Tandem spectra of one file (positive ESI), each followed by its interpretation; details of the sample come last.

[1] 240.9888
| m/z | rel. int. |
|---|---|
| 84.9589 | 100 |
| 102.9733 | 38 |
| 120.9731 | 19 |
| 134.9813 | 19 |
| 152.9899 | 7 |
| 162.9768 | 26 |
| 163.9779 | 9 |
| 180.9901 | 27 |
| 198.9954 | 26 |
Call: Reads as inorganic or metal-containing ion. Estimated probability 0.80. Eluted at 476 s.

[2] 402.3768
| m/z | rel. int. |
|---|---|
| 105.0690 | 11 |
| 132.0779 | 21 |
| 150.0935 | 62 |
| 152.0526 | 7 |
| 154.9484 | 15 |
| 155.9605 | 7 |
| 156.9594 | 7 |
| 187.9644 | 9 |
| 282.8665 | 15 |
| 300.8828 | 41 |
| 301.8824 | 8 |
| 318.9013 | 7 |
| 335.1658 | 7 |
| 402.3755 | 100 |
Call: Ion formula probably C27H48NO+. A better scan would help confirm this. Much of the strong signal is not assigned to this ion. Eluted at 348 s.

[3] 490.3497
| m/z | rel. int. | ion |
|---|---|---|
| 147.1190 | 6 |  |
| 249.0681 | 72 |  |
| 250.0745 | 10 |  |
| 305.1316 | 72 | C17H22O3P+ (loss of C12H27N) |
| 361.1924 | 100 | C21H30O3P+ (loss of C8H19N) |
| 362.1961 | 15 |  |
| 417.2562 | 78 | C25H38O3P+ (loss of C4H11N) |
| 418.2586 | 14 |  |
| 473.3196 | 78 | C29H46O3P+ (loss of NH3) |
| 474.3242 | 15 |  |
Call: Ion formula probably C29H49NO3P+. Class: Benzene and substituted derivatives. A better scan would help confirm this. Estimated probability 0.70. Eluted at 313 s.
Ranked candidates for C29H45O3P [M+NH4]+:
bis(2,4-ditert-butylphenyl) methyl phosphite, COP(Oc1ccc(C(C)(C)C)cc1C(C)(C)C)Oc1ccc(C(C)(C)C)cc1C(C)(C)C 25%
CC(C)(C)c1ccc(OP(C)(=O)Oc2ccc(C(C)(C)C)cc2C(C)(C)C)c(C(C)(C)C)c1 7%
not listed 68%

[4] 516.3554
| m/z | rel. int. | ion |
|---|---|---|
| 103.0381 | 89 | C4H7O3+ |
| 119.0838 | 28 | C9H11+ |
| 121.0637 | 89 | C8H9O+ |
| 147.0663 | 23 | C6H11O4+ |
| 165.0900 | 48 | C10H13O2+ |
| 179.1020 | 27 |  |
| 191.0911 | 29 | C8H15O5+ |
| 241.1399 | 59 |  |
| 247.2040 | 59 | C17H27O+ |
| 291.2338 | 99 | C19H31O2+ |
| 309.1740 | 38 |  |
| 373.1848 | 100 | C18H29O8+ (loss of C9H21N) |
| 499.3267 | 39 | C27H47O8+ (loss of NH3) |
| 516.3535 | 61 | C27H50NO8+ (precursor) |
Call: Tentatively CCCCCCCCCc1ccc(OCCOCCOCCOCCOCCOCC(=O)O)cc1 or a related isomer (C27H46O8, [M+NH4]+). A better scan would help confirm this. Estimated probability 0.51. Eluted at 248 s.
Ranked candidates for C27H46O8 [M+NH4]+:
CCCCCCCCCc1ccc(OCCOCCOCCOCCOCCOCC(=O)O)cc1 34%
CCC(C)CCC(CC)c1ccc(OCCOCCOCCOCCOCCOCC(=O)O)cc1 7%
not listed 59%

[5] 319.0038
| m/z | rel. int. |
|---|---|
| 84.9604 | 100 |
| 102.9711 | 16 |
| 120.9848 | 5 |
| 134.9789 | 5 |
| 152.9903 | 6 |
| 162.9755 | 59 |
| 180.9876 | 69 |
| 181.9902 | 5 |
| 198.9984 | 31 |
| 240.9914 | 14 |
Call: Reads as inorganic or metal-containing ion. Estimated probability 0.80. Eluted at 476 s.

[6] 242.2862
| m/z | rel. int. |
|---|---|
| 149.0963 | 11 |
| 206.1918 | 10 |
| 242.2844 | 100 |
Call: The ion is C16H36N+. A better scan would help confirm this. Eluted at 227 s.

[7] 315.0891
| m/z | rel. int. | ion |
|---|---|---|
| 148.0436 | 5 |  |
| 178.0236 | 4 |  |
| 197.0580 | 5 | C13H9O2+ (loss of C4H6O4) |
| 215.0763 | 6 |  |
| 253.0519 | 14 | C15H9O4+ (loss of C2H6O2) |
| 254.0466 | 5 |  |
| 255.0680 | 6 | C15H11O4+ (loss of C2H4O2) |
| 271.0578 | 23 | C15H11O5+ (loss of C2H4O) |
| 272.0643 | 4 |  |
| 282.0500 | 19 |  |
| 283.0575 | 11 | C16H11O5+ (loss of CH4O) |
| 299.0573 | 23 | C16H11O6+ (loss of CH4) |
| 300.0638 | 9 |  |
| 315.0864 | 100 | C17H15O6+ (precursor) |
Call: Likely formula C17H14O6 ([M+H]+, ion C17H15O6+). Estimated probability 0.78. Eluted at 182 s.

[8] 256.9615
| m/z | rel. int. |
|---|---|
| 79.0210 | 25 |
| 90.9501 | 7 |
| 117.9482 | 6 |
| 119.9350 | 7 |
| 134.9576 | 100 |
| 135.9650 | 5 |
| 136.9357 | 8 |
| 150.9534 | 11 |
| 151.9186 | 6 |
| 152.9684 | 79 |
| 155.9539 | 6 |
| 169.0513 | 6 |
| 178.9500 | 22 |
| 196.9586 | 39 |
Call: Reads as inorganic or metal-containing ion. Estimated probability 0.80. Eluted at 476 s.

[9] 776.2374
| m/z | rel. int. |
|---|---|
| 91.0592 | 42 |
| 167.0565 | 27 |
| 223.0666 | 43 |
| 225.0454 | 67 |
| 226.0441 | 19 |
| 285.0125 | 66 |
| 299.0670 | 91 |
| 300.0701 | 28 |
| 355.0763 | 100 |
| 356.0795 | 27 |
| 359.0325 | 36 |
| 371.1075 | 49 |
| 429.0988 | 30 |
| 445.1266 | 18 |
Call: Reads as siloxane background ion. A better scan would help confirm this. Estimated probability 0.92. Eluted at 342 s.

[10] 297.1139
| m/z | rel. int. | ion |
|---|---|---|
| 169.0674 | 8 |  |
| 182.0719 | 6 |  |
| 197.0591 | 24 | C13H9O2+ (loss of C5H8O2) |
| 198.0671 | 15 |  |
| 213.0899 | 12 | C14H13O2+ (loss of C4H4O2) |
| 225.0501 | 7 |  |
| 226.0634 | 26 |  |
| 237.0524 | 10 | C15H9O3+ (loss of C3H8O) |
| 241.0892 | 5 |  |
| 253.0471 | 17 | C15H9O4+ (loss of C3H8) |
| 254.0569 | 9 |  |
| 269.0798 | 71 | C16H13O4+ (loss of C2H4) |
| 270.0869 | 9 |  |
| 297.1122 | 100 | C18H17O4+ (precursor) |
Call: Ion formula probably C18H17O4+. Estimated probability 0.68. Eluted at 218 s.
Ranked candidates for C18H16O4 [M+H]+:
7-ethoxy-3-(4-methoxyphenyl)-4H-chromen-4-one, CCOc1ccc2c(=O)c(-c3ccc(OC)cc3)coc2c1 42%
CCOc1ccc2cc(-c3ccc(OC)cc3)c(=O)oc2c1 6%
7-ethoxy-3-(2-methoxyphenyl)-4H-chromen-4-one, CCOc1ccc2c(=O)c(-c3ccccc3OC)coc2c1 4%
not listed 48%

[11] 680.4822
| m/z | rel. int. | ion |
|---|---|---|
| 327.0803 | 12 |  |
| 383.1454 | 28 |  |
| 384.1523 | 7 |  |
| 439.2064 | 45 | C26H32O4P+ |
| 440.2079 | 12 |  |
| 495.2700 | 94 | C30H40O4P+ (loss of C12H27N) |
| 496.2722 | 23 |  |
| 551.3328 | 45 | C34H48O4P+ (loss of C8H19N) |
| 552.3383 | 13 |  |
| 607.3956 | 67 | C38H56O4P+ (loss of C4H11N) |
| 608.3997 | 21 |  |
| 663.4599 | 100 | C42H64O4P+ (loss of NH3) |
| 664.4626 | 24 |  |
| 665.4693 | 7 |  |
Call: Likely Tris(2,4-di-tert-butylphenyl)phosphate, CC(C)(C)c1ccc(OP(=O)(Oc2ccc(C(C)(C)C)cc2C(C)(C)C)Oc2ccc(C(C)(C)C)cc2C(C)(C)C)c(C(C)(C)C)c1 (C42H63O4P, [M+NH4]+). Class: Organic phosphoric acids and derivatives. Estimated probability 0.85. Eluted at 411 s.
Ranked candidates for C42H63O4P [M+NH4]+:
Tris(2,4-di-tert-butylphenyl)phosphate, CC(C)(C)c1ccc(OP(=O)(Oc2ccc(C(C)(C)C)cc2C(C)(C)C)Oc2ccc(C(C)(C)C)cc2C(C)(C)C)c(C(C)(C)C)c1 85%
not listed 15%

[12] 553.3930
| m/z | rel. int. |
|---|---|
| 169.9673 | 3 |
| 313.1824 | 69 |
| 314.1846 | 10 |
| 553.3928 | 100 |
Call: Ion formula probably C30H58NaO5S+. Estimated probability 0.67. Eluted at 347 s.
Ranked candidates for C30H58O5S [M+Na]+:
Didodecyl 3,3'-sulphinylbispropionate, CCCCCCCCCCCCOC(=O)CC[S+]([O-])CCC(=O)OCCCCCCCCCCCC 35%
not listed 65%

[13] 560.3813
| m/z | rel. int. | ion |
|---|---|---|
| 87.0440 | 26 | C4H7O2+ |
| 89.0587 | 20 | C4H9O2+ |
| 103.0391 | 100 | C4H7O3+ |
| 121.0650 | 25 | C8H9O+ |
| 135.0806 | 15 | C9H11O+ |
| 147.0755 | 12 |  |
| 209.1133 | 13 |  |
| 231.0632 | 18 | C13H11O4+ |
| 247.2065 | 43 | C17H27O+ |
| 285.1741 | 16 |  |
| 291.2320 | 33 | C19H31O2+ |
| 417.2117 | 35 | C20H33O9+ (loss of C9H21N) |
| 543.3527 | 19 | C29H51O9+ (loss of NH3) |
| 560.3785 | 28 | C29H54NO9+ (precursor) |
Call: Tentatively CCCCCCCCCc1ccc(OCCOCCOCCOCCOCCOCCOCC(=O)O)cc1 or a related isomer (C29H50O9, [M+NH4]+). Estimated probability 0.52. Eluted at 247 s.
Ranked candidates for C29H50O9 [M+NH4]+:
CCCCCCCCCc1ccc(OCCOCCOCCOCCOCCOCCOCC(=O)O)cc1 27%
CCC(C)CCC(CC)c1ccc(OCCOCCOCCOCCOCCOCCOCC(=O)O)cc1 10%
CCCCCCC(C)(C)c1ccc(OCCOCCOCCOCCOCCOCCOCC(=O)O)cc1 (in silico) 3%
not listed 60%

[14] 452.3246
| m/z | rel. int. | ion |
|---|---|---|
| 89.0601 | 23 | C4H9O2+ |
| 101.0960 | 17 | C6H13O+ |
| 111.0420 | 20 |  |
| 113.0545 | 6 |  |
| 127.0766 | 13 | C7H11O2+ |
| 129.0543 | 10 | C6H9O3+ |
| 145.1221 | 13 | C8H17O2+ |
| 155.0709 | 100 | C8H11O3+ |
| 157.0823 | 10 |  |
| 173.0828 | 7 |  |
| 217.0880 | 7 |  |
| 217.1082 | 8 | C10H17O5+ |
| 255.1605 | 19 |  |
| 317.2002 | 32 |  |
Call: [M+NH4]+ of C22H42O8; best candidate, uncertain: Bis[2-(2-butoxyethoxy)ethyl] hexandioate, CCCCOCCOCCOC(=O)CCCCC(=O)OCCOCCOCCCC. Estimated probability 0.60. Eluted at 235 s.
Ranked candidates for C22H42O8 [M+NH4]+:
Bis[2-(2-butoxyethoxy)ethyl] hexandioate, CCCCOCCOCCOC(=O)CCCCC(=O)OCCOCCOCCCC 60%
not listed 40%

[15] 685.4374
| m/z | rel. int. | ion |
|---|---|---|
| 233.9272 | 11 |  |
| 313.1981 | 5 | C24H25+ |
| 383.1285 | 8 |  |
| 428.9571 | 4 |  |
| 429.2605 | 9 | C26H38O3P+ |
| 443.2515 | 7 |  |
| 481.3440 | 4 |  |
| 506.3413 | 8 |  |
| 517.1532 | 5 |  |
| 563.3830 | 8 |  |
| 579.4059 | 8 |  |
| 685.4425 | 100 | C42H63NaO4P+ (precursor) |
Call: Ion formula probably C42H63NaO4P+. This ion alone may not settle the call. Estimated probability 0.74. Eluted at 415 s.

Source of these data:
Acquired on: Maxis II HD Bruker q-TOF
Preparation in this study: Pooled pure compounds per plate column, analysed by LC-ESI-MS/MS on a Maxis II HD Bruker q-TOF in positive mode with one LC method.
This injection: material: 7-hydroxy-3-(4-methoxyphenyl)chromen-4-one; run type: standard
Dataset: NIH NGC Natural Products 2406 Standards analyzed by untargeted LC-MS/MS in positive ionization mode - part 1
